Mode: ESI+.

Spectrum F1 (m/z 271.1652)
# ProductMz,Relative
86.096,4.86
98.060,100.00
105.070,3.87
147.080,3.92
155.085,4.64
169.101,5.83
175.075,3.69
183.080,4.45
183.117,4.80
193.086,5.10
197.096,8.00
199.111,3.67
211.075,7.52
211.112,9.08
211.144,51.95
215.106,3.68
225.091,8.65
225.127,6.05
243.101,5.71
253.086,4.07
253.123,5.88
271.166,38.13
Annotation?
Ion formula probably C13H23N2O4+. Likely class: Carboxylic acids and derivatives. Eluted at 231 s.
Fragment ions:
  271.166: C13H23N2O4+ precursor
  211.144: C11H19N2O2+ (loss of C2H4O2)
  193.086: C11H13O3+ (loss of C2H10N2O)
  155.085: C12H11+ (loss of CH12N2O4)
  98.060: C5H8NO+ (loss of C8H15NO3)
  86.096: C5H12N+ (loss of C8H11NO4)

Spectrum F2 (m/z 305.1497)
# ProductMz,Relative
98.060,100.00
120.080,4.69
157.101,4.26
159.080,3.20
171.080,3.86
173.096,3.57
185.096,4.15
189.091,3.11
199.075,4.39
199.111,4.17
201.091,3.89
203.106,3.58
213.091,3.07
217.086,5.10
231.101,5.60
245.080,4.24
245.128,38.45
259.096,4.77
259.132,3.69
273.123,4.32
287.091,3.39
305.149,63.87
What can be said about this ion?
C16H21N2O4+; most likely C16H20N2O4 as [M+H]+. No structure assigned. Likely class: Carboxylic acids and derivatives. Eluted at 248 s.
Chance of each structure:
  CNC(CCC(=O)O)C(=O)NC(Cc1ccccc1)C(=O)OC as [M+H-H2O]+ 0.08
  COC(=O)C(Cc1ccccc1)NC(=O)C1CCC(=O)N1C as [M+H]+ (in silico) 0.03
  other 0.89
Fragment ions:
  305.149: C16H21N2O4+ precursor
  273.123: C15H17N2O3+ (loss of CH4O)
  259.096: C15H15O4+ (loss of CH6N2)
  245.128: C14H17N2O2+ (loss of C2H4O2)
  245.080: C14H13O4+ (loss of C2H8N2)
  231.101: C14H15O3+ (loss of C2H6N2O)
  217.086: C13H13O3+ (loss of C3H8N2O)
  199.111: C14H15O+ (loss of C2H6N2O3)
  199.075: C13H11O2+ (loss of C3H10N2O2)
  185.096: C13H13O+ (loss of C3H8N2O3)
  157.101: C12H13+ (loss of C4H8N2O4)
  120.080: C8H10N+ (loss of C8H11NO4)
  98.060: C5H8NO+

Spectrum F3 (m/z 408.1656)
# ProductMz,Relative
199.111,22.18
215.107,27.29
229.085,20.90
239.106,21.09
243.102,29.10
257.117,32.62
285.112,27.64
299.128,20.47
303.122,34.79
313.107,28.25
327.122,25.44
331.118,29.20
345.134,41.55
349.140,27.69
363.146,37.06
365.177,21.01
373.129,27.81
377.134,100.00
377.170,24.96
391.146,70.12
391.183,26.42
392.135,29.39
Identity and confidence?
Ion formula probably C20H26NO8+. Eluted at 252 s.
Fragment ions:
  331.118: C18H19O6+ (loss of C2H7NO2)
  327.122: C19H19O5+ (loss of CH7NO3)
  313.107: C18H17O5+ (loss of C2H9NO3)
  303.122: C17H19O5+ (loss of C3H7NO3)
  299.128: C18H19O4+ (loss of C2H7NO4)
  285.112: C17H17O4+ (loss of C3H9NO4)
  257.117: C16H17O3+ (loss of C4H9NO5)
  243.102: C15H15O3+ (loss of C5H11NO5)
  239.106: C16H15O2+ (loss of C4H11NO6)
  229.085: C14H13O3+ (loss of C6H13NO5)
  215.107: C14H15O2+ (loss of C6H11NO6)
  199.111: C14H15O+

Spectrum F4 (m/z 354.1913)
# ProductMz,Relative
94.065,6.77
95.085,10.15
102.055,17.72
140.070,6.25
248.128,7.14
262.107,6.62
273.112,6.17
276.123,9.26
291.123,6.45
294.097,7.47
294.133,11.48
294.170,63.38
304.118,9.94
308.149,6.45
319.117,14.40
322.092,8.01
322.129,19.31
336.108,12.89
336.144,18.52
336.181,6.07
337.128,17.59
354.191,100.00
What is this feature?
Ion formula probably C18H28NO6+. This spectrum alone may not be enough to confirm it. Eluted at 246 s.
Fragment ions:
  354.191: C18H28NO6+ precursor
  336.181: C18H26NO5+ (loss of H2O)
  308.149: C16H22NO5+ (loss of C2H6O)
  294.170: C16H24NO4+ (loss of C2H4O2)
  294.133: C15H20NO5+ (loss of C3H8O)
  291.123: C16H19O5+ (loss of C2H9NO)
  276.123: C15H18NO4+ (loss of C3H10O2)
  273.112: C16H17O4+ (loss of C2H11NO2)
  248.128: C14H18NO3+ (loss of C4H10O3)
  95.085: C7H11+

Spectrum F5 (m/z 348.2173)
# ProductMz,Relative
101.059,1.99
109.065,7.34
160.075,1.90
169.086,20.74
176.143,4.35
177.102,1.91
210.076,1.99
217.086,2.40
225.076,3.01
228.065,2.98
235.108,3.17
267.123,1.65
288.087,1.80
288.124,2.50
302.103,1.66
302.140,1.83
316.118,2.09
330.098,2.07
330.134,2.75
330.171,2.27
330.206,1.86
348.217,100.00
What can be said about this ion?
Ion formula probably C20H30NO4+. Eluted at 244 s.
Fragment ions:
  348.217: C20H30NO4+ precursor
  330.206: C20H28NO3+ (loss of H2O)
  217.086: C13H13O3+ (loss of C7H17NO)
  210.076: C10H12NO4+ (loss of C10H18)
  176.143: C12H18N+ (loss of C8H12O4)
  169.086: C9H13O3+ (loss of C11H17NO)
  160.075: C10H10NO+ (loss of C10H20O3)
  109.065: C7H9O+
  101.059: C5H9O2+

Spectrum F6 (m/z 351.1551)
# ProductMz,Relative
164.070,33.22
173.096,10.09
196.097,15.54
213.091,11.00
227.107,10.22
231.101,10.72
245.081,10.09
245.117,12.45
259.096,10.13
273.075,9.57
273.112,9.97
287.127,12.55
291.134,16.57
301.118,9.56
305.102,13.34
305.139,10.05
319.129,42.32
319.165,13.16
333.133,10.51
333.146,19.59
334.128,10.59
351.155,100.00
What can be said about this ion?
C17H23N2O6+; most likely C17H22N2O6 as [M+H]+. No structure assigned. Eluted at 235 s.
Fragment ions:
  351.155: C17H23N2O6+ precursor
  334.128: C17H20NO6+ (loss of NH3)
  319.129: C16H19N2O5+ (loss of CH4O)
  305.102: C16H17O6+ (loss of CH6N2)
  301.118: C16H17N2O4+ (loss of CH6O2)
  291.134: C15H19N2O4+ (loss of C2H4O2)
  273.112: C16H17O4+ (loss of CH6N2O2)
  273.075: C15H13O5+ (loss of C2H10N2O)
  259.096: C15H15O4+ (loss of C2H8N2O2)
  245.117: C15H17O3+ (loss of C2H6N2O3)
  245.081: C14H13O4+ (loss of C3H10N2O2)
  231.101: C14H15O3+ (loss of C3H8N2O3)
  227.107: C15H15O2+ (loss of C2H8N2O4)
  213.091: C14H13O2+ (loss of C3H10N2O4)
  196.097: C10H14NO3+ (loss of C7H9NO3)
  173.096: C12H13O+ (loss of C5H10N2O5)
  164.070: C9H10NO2+ (loss of C8H13NO4)

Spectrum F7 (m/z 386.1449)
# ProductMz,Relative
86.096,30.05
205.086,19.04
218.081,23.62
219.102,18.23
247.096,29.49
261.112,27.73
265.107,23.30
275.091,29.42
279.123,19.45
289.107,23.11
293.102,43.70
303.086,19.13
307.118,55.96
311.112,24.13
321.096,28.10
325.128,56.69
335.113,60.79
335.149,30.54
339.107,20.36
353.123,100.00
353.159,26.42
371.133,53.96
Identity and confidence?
Ion formula probably C17H24NO9+. Eluted at 253 s.
Fragment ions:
  339.107: C16H19O8+ (loss of CH5NO)
  325.128: C16H21O7+ (loss of CH3NO2)
  321.096: C16H17O7+ (loss of CH7NO2)
  311.112: C15H19O7+ (loss of C2H5NO2)
  307.118: C16H19O6+ (loss of CH5NO3)
  303.086: C16H15O6+ (loss of CH9NO3)
  293.102: C15H17O6+ (loss of C2H7NO3)
  289.107: C16H17O5+ (loss of CH7NO4)
  279.123: C15H19O5+ (loss of C2H5NO4)
  275.091: C15H15O5+ (loss of C2H9NO4)
  265.107: C14H17O5+ (loss of C3H7NO4)
  261.112: C15H17O4+ (loss of C2H7NO5)
  247.096: C14H15O4+ (loss of C3H9NO5)
  219.102: C13H15O3+ (loss of C4H9NO6)
  218.081: C12H12NO3+ (loss of C5H12O6)
  205.086: C12H13O3+ (loss of C5H11NO6)
  86.096: C5H12N+

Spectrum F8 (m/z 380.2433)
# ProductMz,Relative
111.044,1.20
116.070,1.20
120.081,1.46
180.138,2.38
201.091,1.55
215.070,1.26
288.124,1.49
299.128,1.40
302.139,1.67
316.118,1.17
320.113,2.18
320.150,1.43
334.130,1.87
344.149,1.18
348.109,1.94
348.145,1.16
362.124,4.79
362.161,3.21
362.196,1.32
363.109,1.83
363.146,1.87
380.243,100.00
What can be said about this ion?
By mass alone: 120.081 C8H10N+, 116.070 C5H10NO2+, 111.044 C6H7O2+. Possible markers: 120.081 (phenylalanine immonium). Eluted at 233 s.

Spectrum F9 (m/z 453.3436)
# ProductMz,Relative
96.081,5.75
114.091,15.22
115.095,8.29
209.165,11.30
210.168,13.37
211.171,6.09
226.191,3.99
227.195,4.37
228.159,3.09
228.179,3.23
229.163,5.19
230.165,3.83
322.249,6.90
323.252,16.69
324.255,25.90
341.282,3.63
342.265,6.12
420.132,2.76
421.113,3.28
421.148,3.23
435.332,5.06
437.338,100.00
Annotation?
The ion is C24H45N4O4+. A better scan would help confirm this. Some main peaks are unassigned, so the spectrum may be mixed. Eluted at 234 s.

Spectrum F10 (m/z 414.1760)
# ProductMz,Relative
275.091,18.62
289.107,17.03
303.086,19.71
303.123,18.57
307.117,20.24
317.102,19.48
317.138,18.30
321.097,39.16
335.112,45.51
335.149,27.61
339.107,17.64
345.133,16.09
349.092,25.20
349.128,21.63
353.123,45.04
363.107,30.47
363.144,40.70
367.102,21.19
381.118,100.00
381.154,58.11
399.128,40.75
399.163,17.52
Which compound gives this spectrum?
Ion formula probably C19H28NO9+. This ion alone may not settle the call. Eluted at 255 s.
Fragment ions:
  353.123: C17H21O8+ (loss of C2H7NO)
  349.128: C18H21O7+ (loss of CH7NO2)
  339.107: C16H19O8+ (loss of C3H9NO)
  335.149: C18H23O6+ (loss of CH5NO3)
  335.112: C17H19O7+ (loss of C2H9NO2)
  321.097: C16H17O7+ (loss of C3H11NO2)
  317.138: C18H21O5+ (loss of CH7NO4)
  317.102: C17H17O6+ (loss of C2H11NO3)
  307.117: C16H19O6+ (loss of C3H9NO3)
  303.123: C17H19O5+ (loss of C2H9NO4)
  303.086: C16H15O6+ (loss of C3H13NO3)
  289.107: C16H17O5+ (loss of C3H11NO4)

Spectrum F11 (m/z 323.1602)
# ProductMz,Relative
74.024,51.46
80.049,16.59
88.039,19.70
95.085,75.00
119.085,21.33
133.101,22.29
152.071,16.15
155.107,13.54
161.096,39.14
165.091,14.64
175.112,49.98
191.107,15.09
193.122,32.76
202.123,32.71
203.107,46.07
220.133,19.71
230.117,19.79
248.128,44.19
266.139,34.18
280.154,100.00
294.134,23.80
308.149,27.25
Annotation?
C16H23N2O5+; most likely C16H22N2O5 as [M+H]+. No structure assigned. Eluted at 241 s.
Fragment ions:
  294.134: C15H20NO5+ (loss of CH3N)
  280.154: C15H22NO4+ (loss of HNCO)
  266.139: C14H20NO4+ (loss of C2H3NO)
  248.128: C14H18NO3+ (loss of C2H5NO2)
  230.117: C14H16NO2+ (loss of C2H7NO3)
  220.133: C13H18NO2+ (loss of C3H5NO3)
  203.107: C13H15O2+ (loss of C3H8N2O3)
  202.123: C13H16NO+ (loss of C3H7NO4)
  193.122: C12H17O2+ (loss of C4H6N2O3)
  191.107: C12H15O2+ (loss of C4H8N2O3)
  175.112: C12H15O+ (loss of C4H8N2O4)
  165.091: C10H13O2+ (loss of C6H10N2O3)
  161.096: C11H13O+ (loss of C5H10N2O4)
  155.107: C9H15O2+ (loss of C7H8N2O3)
  152.071: C8H10NO2+ (loss of C8H13NO3)
  133.101: C10H13+ (loss of C6H10N2O5)
  119.085: C9H11+
  95.085: C7H11+
  88.039: C3H6NO2+
  80.049: C5H6N+
  74.024: C2H4NO2+

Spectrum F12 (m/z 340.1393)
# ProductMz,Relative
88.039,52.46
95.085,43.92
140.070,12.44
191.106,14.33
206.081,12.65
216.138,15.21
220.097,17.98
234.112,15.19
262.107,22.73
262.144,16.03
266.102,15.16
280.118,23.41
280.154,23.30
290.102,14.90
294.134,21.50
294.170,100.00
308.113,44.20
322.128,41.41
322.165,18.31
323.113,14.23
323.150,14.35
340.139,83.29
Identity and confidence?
The ion is C16H22NO7+. Eluted at 246 s.
Fragment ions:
  340.139: C16H22NO7+ precursor
  323.113: C16H19O7+ (loss of NH3)
  322.128: C16H20NO6+ (loss of H2O)
  308.113: C15H18NO6+ (loss of CH4O)
  294.134: C15H20NO5+ (loss of CH2O2)
  290.102: C15H16NO5+ (loss of CH6O2)
  280.118: C14H18NO5+ (loss of C2H4O2)
  266.102: C13H16NO5+ (loss of C3H6O2)
  262.144: C15H20NO3+ (loss of CH2O4)
  262.107: C14H16NO4+ (loss of C2H6O3)
  234.112: C13H16NO3+ (loss of C3H6O4)
  220.097: C12H14NO3+ (loss of C4H8O4)
  216.138: C14H18NO+ (loss of C2H4O6)
  206.081: C11H12NO3+ (loss of C5H10O4)
  191.106: C12H15O2+ (loss of C4H7NO5)
  140.070: C7H10NO2+
  95.085: C7H11+
  88.039: C3H6NO2+

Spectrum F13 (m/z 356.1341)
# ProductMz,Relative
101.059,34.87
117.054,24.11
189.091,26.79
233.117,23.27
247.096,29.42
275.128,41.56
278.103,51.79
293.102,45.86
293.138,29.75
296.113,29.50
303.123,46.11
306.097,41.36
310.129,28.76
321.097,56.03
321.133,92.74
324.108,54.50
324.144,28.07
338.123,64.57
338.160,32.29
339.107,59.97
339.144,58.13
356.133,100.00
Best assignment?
C16H22NO8+; most likely C16H21NO8 as [M+H]+. No structure assigned. Eluted at 243 s.
Fragment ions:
  356.133: C16H22NO8+ precursor
  339.107: C16H19O8+ (loss of NH3)
  338.123: C16H20NO7+ (loss of H2O)
  324.108: C15H18NO7+ (loss of CH4O)
  321.097: C16H17O7+ (loss of H2O + NH3)
  310.129: C15H20NO6+ (loss of CH2O2)
  306.097: C15H16NO6+ (loss of CH6O2)
  296.113: C14H18NO6+ (loss of C2H4O2)
  293.102: C15H17O6+ (loss of CH5NO2)
  278.103: C14H16NO5+ (loss of C2H6O3)
  247.096: C14H15O4+ (loss of C2H7NO4)
  233.117: C14H17O3+ (loss of C2H5NO5)
  189.091: C12H13O2+ (loss of C4H9NO6)
  117.054: C5H9O3+
  101.059: C5H9O2+

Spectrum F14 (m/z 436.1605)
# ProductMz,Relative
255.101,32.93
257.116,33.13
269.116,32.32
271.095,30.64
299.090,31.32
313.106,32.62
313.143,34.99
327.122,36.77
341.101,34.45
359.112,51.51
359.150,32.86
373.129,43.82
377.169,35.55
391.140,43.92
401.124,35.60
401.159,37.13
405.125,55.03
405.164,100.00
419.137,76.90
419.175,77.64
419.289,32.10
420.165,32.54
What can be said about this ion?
C21H26NO9+; most likely C21H22O9 as [M+NH4]+. No structure assigned. Eluted at 272 s.
Fragment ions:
  373.129: C20H21O7+ (loss of CH5NO2)
  359.112: C19H19O7+ (loss of C2H7NO2)
  341.101: C19H17O6+ (loss of C2H9NO3)
  327.122: C19H19O5+ (loss of C2H7NO4)
  313.143: C19H21O4+ (loss of C2H5NO5)
  313.106: C18H17O5+ (loss of C3H9NO4)
  299.090: C17H15O5+ (loss of C4H11NO4)
  271.095: C16H15O4+ (loss of C5H11NO5)
  269.116: C17H17O3+ (loss of C4H9NO6)
  257.116: C16H17O3+ (loss of C5H9NO6)
  255.101: C16H15O3+ (loss of C5H11NO6)

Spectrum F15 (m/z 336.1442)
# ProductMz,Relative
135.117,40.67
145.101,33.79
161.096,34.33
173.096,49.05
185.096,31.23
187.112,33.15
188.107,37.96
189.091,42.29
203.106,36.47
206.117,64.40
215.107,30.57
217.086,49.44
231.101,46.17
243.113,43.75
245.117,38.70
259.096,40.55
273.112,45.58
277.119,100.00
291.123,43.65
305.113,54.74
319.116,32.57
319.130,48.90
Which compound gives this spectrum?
Ion formula probably C17H22NO6+. Eluted at 255 s.
Fragment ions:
  291.123: C16H19O5+ (loss of CH3NO)
  273.112: C16H17O4+ (loss of CH5NO2)
  259.096: C15H15O4+ (loss of C2H7NO2)
  245.117: C15H17O3+ (loss of C2H5NO3)
  231.101: C14H15O3+ (loss of C3H7NO3)
  217.086: C13H13O3+ (loss of C4H9NO3)
  215.107: C14H15O2+ (loss of C3H7NO4)
  206.117: C12H16NO2+ (loss of C5H6O4)
  203.106: C13H15O2+ (loss of C4H7NO4)
  189.091: C12H13O2+ (loss of C5H9NO4)
  188.107: C12H14NO+ (loss of C5H8O5)
  187.112: C13H15O+ (loss of C4H7NO5)
  185.096: C13H13O+ (loss of C4H9NO5)
  173.096: C12H13O+ (loss of C5H9NO5)
  161.096: C11H13O+ (loss of C6H9NO5)
  145.101: C11H13+ (loss of C6H9NO6)
  135.117: C10H15+

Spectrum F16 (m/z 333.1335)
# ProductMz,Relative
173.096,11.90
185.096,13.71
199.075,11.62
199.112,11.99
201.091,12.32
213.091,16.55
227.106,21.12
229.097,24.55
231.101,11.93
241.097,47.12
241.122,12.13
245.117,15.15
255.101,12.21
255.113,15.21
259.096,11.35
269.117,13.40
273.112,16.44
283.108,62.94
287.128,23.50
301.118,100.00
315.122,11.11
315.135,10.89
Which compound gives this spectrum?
Ion formula probably C18H21O6+. Eluted at 253 s.
Fragment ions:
  315.122: C18H19O5+ (loss of H2O)
  287.128: C17H19O4+ (loss of CH2O2)
  273.112: C16H17O4+ (loss of C2H4O2)
  269.117: C17H17O3+ (loss of CH2O2 + H2O)
  259.096: C15H15O4+ (loss of C3H6O2)
  255.101: C16H15O3+ (loss of C2H6O3)
  245.117: C15H17O3+ (loss of C3H4O3)
  241.122: C16H17O2+ (loss of C2H4O4)
  231.101: C14H15O3+ (loss of C4H6O3)
  227.106: C15H15O2+ (loss of C3H6O4)
  213.091: C14H13O2+ (loss of C4H8O4)
  201.091: C13H13O2+ (loss of C5H8O4)
  199.112: C14H15O+ (loss of C4H6O5)
  199.075: C13H11O2+ (loss of C5H10O4)
  185.096: C13H13O+ (loss of C5H8O5)
  173.096: C12H13O+ (loss of C6H8O5)

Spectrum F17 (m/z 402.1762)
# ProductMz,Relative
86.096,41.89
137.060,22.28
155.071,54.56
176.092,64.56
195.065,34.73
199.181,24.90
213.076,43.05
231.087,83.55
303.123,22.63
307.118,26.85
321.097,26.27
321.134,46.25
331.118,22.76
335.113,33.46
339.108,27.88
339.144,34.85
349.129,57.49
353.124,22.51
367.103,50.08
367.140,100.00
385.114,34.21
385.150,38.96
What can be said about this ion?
The ion is C18H28NO9+. Eluted at 256 s.

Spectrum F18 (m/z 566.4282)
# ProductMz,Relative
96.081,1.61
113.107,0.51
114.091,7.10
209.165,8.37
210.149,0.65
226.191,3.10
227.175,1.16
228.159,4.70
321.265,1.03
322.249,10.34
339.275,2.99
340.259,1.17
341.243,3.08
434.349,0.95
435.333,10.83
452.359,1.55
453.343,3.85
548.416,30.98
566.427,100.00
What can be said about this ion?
Tentatively O=C1CCCCCNC(=O)CCCCCNC(=O)CCCCCNC(=O)CCCCCNC(=O)CCCCCN1 (C30H55N5O5, [M+H]+). Eluted at 256 s.
Chance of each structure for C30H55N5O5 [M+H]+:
  O=C1CCCCCNC(=O)CCCCCNC(=O)CCCCCNC(=O)CCCCCNC(=O)CCCCCN1 0.58
  other 0.42
Fragment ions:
  566.427: C30H56N5O5+ precursor
  548.416: C30H54N5O4+ (loss of H2O)
  453.343: C24H45N4O4+ (loss of C6H11NO)
  452.359: C24H46N5O3+ (loss of C6H10O2)
  435.333: C24H43N4O3+ (loss of C6H13NO2)
  341.243: C18H33N2O4+
  339.275: C18H35N4O2+
  322.249: C18H32N3O2+
  228.159: C12H22NO3+
  226.191: C12H24N3O+
  209.165: C12H21N2O+
  114.091: C6H12NO+
  96.081: C6H10N+

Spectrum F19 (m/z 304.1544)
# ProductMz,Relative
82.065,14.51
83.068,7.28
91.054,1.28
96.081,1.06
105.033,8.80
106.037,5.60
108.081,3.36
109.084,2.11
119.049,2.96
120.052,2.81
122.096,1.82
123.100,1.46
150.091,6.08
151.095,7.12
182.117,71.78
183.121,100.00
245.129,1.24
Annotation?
Tentatively Cocaine, COC(=O)C1C(OC(=O)c2ccccc2)CC2CCC1N2C (C17H21NO4, [M+H]+). Some main peaks are unassigned, so the spectrum may be mixed. Eluted at 259 s.

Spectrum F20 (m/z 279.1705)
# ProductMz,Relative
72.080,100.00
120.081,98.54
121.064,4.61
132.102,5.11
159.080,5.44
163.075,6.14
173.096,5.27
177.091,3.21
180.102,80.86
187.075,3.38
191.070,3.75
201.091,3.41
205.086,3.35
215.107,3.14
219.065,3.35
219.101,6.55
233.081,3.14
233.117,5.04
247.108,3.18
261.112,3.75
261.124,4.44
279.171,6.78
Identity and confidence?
Tentatively COC(=O)C(Cc1ccccc1)NC(=O)C(N)C(C)C or a related isomer (C15H22N2O3, [M+H]+). Likely class: Carboxylic acids and derivatives. Eluted at 245 s.
Chance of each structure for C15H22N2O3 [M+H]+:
  COC(=O)C(Cc1ccccc1)NC(=O)C(N)C(C)C 0.56
  methyl 2-(2-aminopentanoylamino)-3-phenylpropanoate, CCCC(N)C(=O)NC(Cc1ccccc1)C(=O)OC 0.08
  other 0.36
Fragment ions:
  279.171: C15H23N2O3+ precursor
  233.117: C14H17O3+ (loss of CH6N2)
  219.101: C13H15O3+ (loss of C2H8N2)
  180.102: C10H14NO2+ (loss of C5H9NO)
  173.096: C12H13O+ (loss of C3H10N2O2)
  163.075: C10H11O2+ (loss of C5H12N2O)
  159.080: C11H11O+ (loss of C4H12N2O2)
  132.102: C6H14NO2+ (loss of C9H9NO)
  121.064: C8H9O+ (loss of C7H14N2O2)
  120.081: C8H10N+ (loss of C7H13NO3)
  72.080: C4H10N+

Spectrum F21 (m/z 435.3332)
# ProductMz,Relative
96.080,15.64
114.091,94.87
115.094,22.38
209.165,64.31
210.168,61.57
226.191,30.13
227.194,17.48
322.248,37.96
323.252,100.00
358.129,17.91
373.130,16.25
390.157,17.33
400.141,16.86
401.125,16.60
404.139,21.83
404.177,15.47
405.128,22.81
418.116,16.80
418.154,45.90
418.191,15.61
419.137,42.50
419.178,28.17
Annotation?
Ion formula probably C24H43N4O3+. This ion alone may not settle the call. Some main peaks are unassigned, so the spectrum may be mixed. Eluted at 234 s.

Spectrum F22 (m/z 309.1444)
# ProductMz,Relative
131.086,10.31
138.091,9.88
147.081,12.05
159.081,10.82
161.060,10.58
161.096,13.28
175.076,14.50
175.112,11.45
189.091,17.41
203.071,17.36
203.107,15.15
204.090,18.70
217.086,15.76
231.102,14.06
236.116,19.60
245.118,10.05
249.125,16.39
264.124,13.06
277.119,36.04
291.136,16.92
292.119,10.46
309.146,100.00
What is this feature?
Precursor loses CH3NO to 264.124. By mass alone: 138.091 C8H12NO+, 131.086 C10H11+. Eluted at 242 s.

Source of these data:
Mass spectrometer: Orbitrap Fusion Lumos
Method: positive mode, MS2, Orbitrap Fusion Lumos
Material: marine dissolved organic matter
Title: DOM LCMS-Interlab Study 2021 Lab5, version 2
